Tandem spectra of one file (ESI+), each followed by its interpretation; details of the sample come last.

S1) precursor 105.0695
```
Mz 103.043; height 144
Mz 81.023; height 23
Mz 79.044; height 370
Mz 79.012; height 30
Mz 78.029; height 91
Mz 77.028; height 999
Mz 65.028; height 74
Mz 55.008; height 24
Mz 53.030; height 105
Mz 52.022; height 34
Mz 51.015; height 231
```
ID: Best ion formula, uncertain: C8H9+. This scan alone may not settle the call. Some main peaks are unassigned, so the spectrum may be mixed. Observed at 121 s.

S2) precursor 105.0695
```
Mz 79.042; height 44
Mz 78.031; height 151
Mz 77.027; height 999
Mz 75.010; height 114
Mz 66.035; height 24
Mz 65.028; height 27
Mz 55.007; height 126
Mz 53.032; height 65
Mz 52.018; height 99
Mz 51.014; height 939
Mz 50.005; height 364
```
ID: Best ion formula, uncertain: C8H9+. Some main peaks are unassigned, so the spectrum may be mixed. Observed at 121 s.

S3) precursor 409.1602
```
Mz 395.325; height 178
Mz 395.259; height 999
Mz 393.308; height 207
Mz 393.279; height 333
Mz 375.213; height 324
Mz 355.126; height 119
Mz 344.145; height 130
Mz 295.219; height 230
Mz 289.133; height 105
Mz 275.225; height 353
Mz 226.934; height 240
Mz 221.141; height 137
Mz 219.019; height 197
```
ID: Best ion formula, uncertain: C22H26NaO6+. This scan alone may not settle the call. Observed at 123 s.

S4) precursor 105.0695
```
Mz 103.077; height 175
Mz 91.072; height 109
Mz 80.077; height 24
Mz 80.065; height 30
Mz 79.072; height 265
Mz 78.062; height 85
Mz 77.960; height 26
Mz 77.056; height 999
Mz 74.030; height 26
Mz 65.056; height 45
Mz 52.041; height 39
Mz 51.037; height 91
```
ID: Best ion formula, uncertain: C8H9+. This scan alone may not settle the call. Some main peaks are unassigned, so the spectrum may be mixed. Observed at 123 s.

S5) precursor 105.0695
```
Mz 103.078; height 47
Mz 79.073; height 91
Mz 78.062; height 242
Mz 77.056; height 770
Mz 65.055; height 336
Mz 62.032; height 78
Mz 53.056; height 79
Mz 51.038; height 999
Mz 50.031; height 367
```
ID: Best ion formula, uncertain: C8H9+. This scan alone may not settle the call. Some main peaks are unassigned, so the spectrum may be mixed. Observed at 124 s.

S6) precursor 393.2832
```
Mz 393.284; height 82; ion precursor
Mz 379.298; height 39
Mz 378.259; height 64
Mz 377.260; height 446
Mz 376.257; height 999; ion C21H34N3O3+ (NH3 lost)
Mz 375.151; height 32
Mz 352.168; height 124
Mz 335.179; height 44
Mz 249.179; height 81
Mz 211.107; height 66; ion C10H15N2O3+
Mz 199.110; height 40; ion C14H15O+
Mz 140.073; height 38
Mz 119.085; height 148; ion C9H11+
Mz 83.084; height 137; ion C6H11+
```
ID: Best ion formula, uncertain: C21H37N4O3+. Observed at 126 s.
Possible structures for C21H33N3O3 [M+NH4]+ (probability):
  CC(C)(C)C(=O)Nc1cc(NC(=O)C(C)(C)C)cc(NC(=O)C(C)(C)C)c1: 46%
  other: 54%

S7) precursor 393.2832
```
Mz 378.272; height 42
Mz 377.257; height 342
Mz 376.257; height 999; ion C21H34N3O3+ (NH3 lost)
Mz 375.252; height 43
Mz 358.222; height 35
Mz 353.110; height 50
Mz 353.081; height 109
Mz 278.167; height 20
Mz 270.194; height 86
Mz 235.173; height 32
Mz 233.152; height 31
Mz 229.068; height 25
Mz 225.103; height 61
Mz 191.035; height 37
Mz 151.074; height 108; ion C9H11O2+
Mz 133.083; height 25
Mz 123.083; height 37
Mz 121.059; height 68; ion C3H9N2O3+
Mz 119.084; height 235; ion C9H11+
Mz 91.061; height 45
Mz 89.062; height 46
Mz 58.075; height 93
```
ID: [M+NH4]+ of C21H33N3O3; best candidate, uncertain: CC(C)(C)C(=O)Nc1cc(NC(=O)C(C)(C)C)cc(NC(=O)C(C)(C)C)c1. This scan alone may not settle the call. Observed at 126 s.
Possible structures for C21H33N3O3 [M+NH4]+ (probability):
  CC(C)(C)C(=O)Nc1cc(NC(=O)C(C)(C)C)cc(NC(=O)C(C)(C)C)c1: 66%
  CC(C)(C)C(=O)Nc1cccc(NC(=O)C(C)(C)C)c1NC(=O)C(C)(C)C: 3%
  other: 31%

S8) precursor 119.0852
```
Mz 115.052; height 143
Mz 103.052; height 237
Mz 102.044; height 117
Mz 91.051; height 214
Mz 78.049; height 211
Mz 77.039; height 558; ion C6H5+ (C3H6 lost)
Mz 65.037; height 390; ion C5H5+ (C4H6 lost)
Mz 64.026; height 42
Mz 62.926; height 65
Mz 62.013; height 26
Mz 52.031; height 207
Mz 52.016; height 58
Mz 51.022; height 999; ion C4H3+ (C5H8 lost)
Mz 50.013; height 93
```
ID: The ion is C9H11+. This scan alone may not settle the call. Observed at 127 s.

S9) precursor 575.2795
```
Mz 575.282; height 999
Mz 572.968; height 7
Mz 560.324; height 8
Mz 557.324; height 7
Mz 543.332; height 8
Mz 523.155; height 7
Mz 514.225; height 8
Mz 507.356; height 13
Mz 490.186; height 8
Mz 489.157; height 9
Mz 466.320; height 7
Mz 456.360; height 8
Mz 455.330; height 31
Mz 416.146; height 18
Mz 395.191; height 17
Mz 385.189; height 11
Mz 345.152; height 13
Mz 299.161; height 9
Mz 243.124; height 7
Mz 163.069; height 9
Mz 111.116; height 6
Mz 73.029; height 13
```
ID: Best ion formula, uncertain: C26H43N2O12+. Another ion of the same compound would help confirm this. Observed at 130 s.

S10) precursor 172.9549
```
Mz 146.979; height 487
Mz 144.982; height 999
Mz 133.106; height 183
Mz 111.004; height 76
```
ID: Reads as inorganic or metal-containing ion. This scan alone may not settle the call. Observed at 131 s.

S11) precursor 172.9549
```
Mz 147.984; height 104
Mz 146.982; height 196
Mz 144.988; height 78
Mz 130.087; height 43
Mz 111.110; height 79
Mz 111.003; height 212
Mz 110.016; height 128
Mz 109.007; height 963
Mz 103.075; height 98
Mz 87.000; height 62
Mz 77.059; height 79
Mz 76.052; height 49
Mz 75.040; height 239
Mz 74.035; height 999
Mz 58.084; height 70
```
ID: Reads as inorganic or metal-containing ion. This scan alone may not settle the call. Observed at 131 s.

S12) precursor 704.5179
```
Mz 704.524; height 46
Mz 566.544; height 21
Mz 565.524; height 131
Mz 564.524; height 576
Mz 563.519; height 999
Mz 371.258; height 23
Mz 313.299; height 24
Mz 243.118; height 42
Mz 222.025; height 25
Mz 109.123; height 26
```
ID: Best ion formula, uncertain: C34H74NO13+. This scan alone may not settle the call. Observed at 132 s.

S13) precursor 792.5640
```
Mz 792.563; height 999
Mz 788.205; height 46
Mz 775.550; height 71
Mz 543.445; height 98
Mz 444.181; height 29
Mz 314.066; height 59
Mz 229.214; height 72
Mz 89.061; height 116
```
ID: Best ion formula, uncertain: C38H82NO15+. This scan alone may not settle the call. Observed at 137 s.

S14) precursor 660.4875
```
Mz 371.218; height 23
Mz 177.110; height 52; ion C8H17O4+
Mz 133.086; height 254; ion C6H13O3+
Mz 119.093; height 29
Mz 117.093; height 53
Mz 113.064; height 31
Mz 99.119; height 44
Mz 98.101; height 20
Mz 91.073; height 27
Mz 90.062; height 31
Mz 89.060; height 999; ion C4H9O2+
Mz 87.045; height 32
Mz 85.101; height 386; ion C6H13+
Mz 83.085; height 70; ion C6H11+
Mz 73.066; height 119; ion C4H9O+
Mz 73.029; height 20
Mz 72.090; height 98
Mz 71.085; height 358; ion C5H11+
Mz 69.071; height 21
Mz 60.079; height 37
Mz 57.071; height 251
```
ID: Tentatively CCCCCCCCCCOCCOCCOCCOCCOCCOCCOCCOCCOCCOCCOCCO or a related isomer (C32H66O12, [M+NH4]+). Class: Organooxygen compounds. Observed at 138 s.
Possible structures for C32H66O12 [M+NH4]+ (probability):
  CCCCCCCCCCOCCOCCOCCOCCOCCOCCOCCOCCOCCOCCOCCO: 59%
  other: 41%

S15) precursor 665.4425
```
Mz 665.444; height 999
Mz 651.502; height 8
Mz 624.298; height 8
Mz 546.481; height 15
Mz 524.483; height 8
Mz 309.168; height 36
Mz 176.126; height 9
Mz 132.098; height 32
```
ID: Best ion formula, uncertain: C32H66NaO12+. Another ion of the same compound would help confirm this. Observed at 138 s.

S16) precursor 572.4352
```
Mz 175.101; height 77
Mz 134.086; height 26
Mz 133.088; height 92
Mz 123.113; height 50
Mz 117.091; height 57; ion C6H13O2+
Mz 115.053; height 35
Mz 90.063; height 88
Mz 89.060; height 999; ion C4H9O2+
Mz 87.043; height 122; ion C4H7O2+
Mz 86.103; height 54
Mz 85.101; height 103; ion C6H13+
Mz 74.066; height 46
Mz 73.065; height 101; ion C4H9O+
Mz 71.087; height 227; ion C5H11+
Mz 57.071; height 275; ion C4H9+
```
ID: Tentatively CCCCCCCCCCOCCOCCOCCOCCOCCOCCOCCOCCOCCO or a related isomer (C28H58O10, [M+NH4]+). Class: Organooxygen compounds. Observed at 139 s.
Possible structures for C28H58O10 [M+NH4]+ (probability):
  CCCCCCCCCCOCCOCCOCCOCCOCCOCCOCCOCCOCCO: 50%
  CC(C)CCCCCCCOCCOCCOCCOCCOCCOCCOCCOCCOCCO: 4%
  other: 46%

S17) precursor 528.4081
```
Mz 528.409; height 999; ion precursor
Mz 514.372; height 28
Mz 513.384; height 39
Mz 512.391; height 104
Mz 511.382; height 237; ion C26H55O9+ (NH3 lost)
Mz 425.892; height 18
Mz 379.296; height 26
Mz 371.232; height 21
Mz 309.201; height 23
Mz 274.254; height 23; ion C19H32N+
Mz 273.236; height 42
Mz 229.212; height 42
Mz 221.128; height 31
Mz 178.115; height 30
Mz 177.111; height 109; ion C8H17O4+
Mz 133.084; height 119
Mz 117.093; height 43
Mz 99.114; height 35
Mz 89.060; height 77; ion C4H9O2+
Mz 73.066; height 37; ion C4H9O+
Mz 71.085; height 47; ion C5H11+
Mz 57.071; height 41; ion C4H9+
```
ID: Tentatively CCCCCCCCCCOCCOCCOCCOCCOCCOCCOCCOCCO or a related isomer (C26H54O9, [M+NH4]+). This scan alone may not settle the call. Observed at 140 s.
Possible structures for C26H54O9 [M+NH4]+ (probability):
  CCCCCCCCCCOCCOCCOCCOCCOCCOCCOCCOCCO: 64%
  other: 36%

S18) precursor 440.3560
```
Mz 199.245; height 68
Mz 133.083; height 70
Mz 115.078; height 86
Mz 103.071; height 64
Mz 90.063; height 72
Mz 89.059; height 999; ion C4H9O2+
Mz 88.050; height 55
Mz 87.043; height 251; ion C4H7O2+
Mz 86.103; height 113
Mz 85.101; height 318; ion C6H13+
Mz 73.062; height 85
Mz 71.083; height 360
Mz 61.031; height 45
Mz 58.073; height 150
Mz 57.068; height 775; ion C4H9+
```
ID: Likely formula C22H46O7 ([M+NH4]+, ion C22H50NO7+). Class: Organooxygen compounds. This scan alone may not settle the call. Observed at 142 s.
Possible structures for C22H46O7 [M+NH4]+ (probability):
  CCCCCCCCCCOCCOCCOCCOCCOCCOCCO: 41%
  CC(C)CCCCCCCOCCOCCOCCOCCOCCOCCO: 5%
  other: 54%

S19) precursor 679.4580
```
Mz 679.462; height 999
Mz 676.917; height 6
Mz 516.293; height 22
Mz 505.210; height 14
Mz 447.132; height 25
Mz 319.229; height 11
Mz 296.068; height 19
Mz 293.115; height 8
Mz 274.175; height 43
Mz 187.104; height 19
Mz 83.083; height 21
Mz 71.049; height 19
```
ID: The ion is C33H68NaO12+. Another ion of the same compound would help confirm this. Observed at 145 s.

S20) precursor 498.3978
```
Mz 498.398; height 999; ion precursor
Mz 483.386; height 12
Mz 482.655; height 9
Mz 482.373; height 231
Mz 481.371; height 382; ion C25H53O8+ (NH3 lost)
Mz 463.381; height 20
Mz 437.356; height 16
Mz 328.211; height 32
Mz 327.194; height 84
Mz 287.265; height 65
Mz 177.114; height 106
Mz 133.084; height 124; ion C6H13O3+
Mz 111.112; height 32
Mz 91.071; height 40
Mz 89.063; height 30
Mz 57.067; height 56
```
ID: The ion is C25H56NO8+. Class: Organooxygen compounds. This scan alone may not settle the call. Observed at 148 s.

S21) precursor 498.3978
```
Mz 468.330; height 121
Mz 230.041; height 22
Mz 133.085; height 191; ion C6H13O3+
Mz 90.061; height 91
Mz 89.058; height 999; ion C4H9O2+
Mz 73.064; height 97; ion C4H9O+
Mz 71.085; height 537; ion C5H11+
Mz 69.065; height 53
Mz 58.069; height 105
Mz 57.070; height 802; ion C4H9+
```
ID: Tentatively CCCCCCCCCCCOCCOCCOCCOCCOCCOCCOCCO or a related isomer (C25H52O8, [M+NH4]+). Observed at 148 s.
Possible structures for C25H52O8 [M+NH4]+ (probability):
  CCCCCCCCCCCOCCOCCOCCOCCOCCOCCOCCO: 35%
  CCCCCCCCOCCOCCOCCOCCOCCOCCOCCOC(C)C: 4%
  other: 61%

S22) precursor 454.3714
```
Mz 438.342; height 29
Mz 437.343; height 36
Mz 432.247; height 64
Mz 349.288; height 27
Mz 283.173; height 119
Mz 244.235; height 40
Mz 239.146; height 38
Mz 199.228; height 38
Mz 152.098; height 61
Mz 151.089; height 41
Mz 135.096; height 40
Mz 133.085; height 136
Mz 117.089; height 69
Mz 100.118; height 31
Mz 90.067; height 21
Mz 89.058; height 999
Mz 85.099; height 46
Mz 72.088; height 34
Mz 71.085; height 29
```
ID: The ion is C23H52NO7+. This scan alone may not settle the call. Some main peaks are unassigned, so the spectrum may be mixed. Observed at 149 s.

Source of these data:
Mass spectrometer: Agilent QTOF
Sample metadata: run type: medium control; medium: CGA
Dataset: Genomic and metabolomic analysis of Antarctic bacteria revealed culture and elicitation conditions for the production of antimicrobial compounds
